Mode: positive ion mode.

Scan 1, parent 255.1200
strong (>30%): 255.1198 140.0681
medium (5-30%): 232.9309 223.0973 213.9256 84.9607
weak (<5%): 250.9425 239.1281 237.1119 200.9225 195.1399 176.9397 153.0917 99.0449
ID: Best ion formula, uncertain: C11H20NaO5+. The call may need more than this one scan. Some main peaks are unassigned, so the spectrum may be mixed. tR 1.4 min.

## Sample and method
Source given for the study: drinking fountain
Acquired on: Q Exactive
Preparation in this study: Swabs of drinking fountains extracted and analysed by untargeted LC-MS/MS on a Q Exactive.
Setting: public drinking fountain
Material: drinking fountain swab
Project: Wide MS Course Human Habitat Group 5
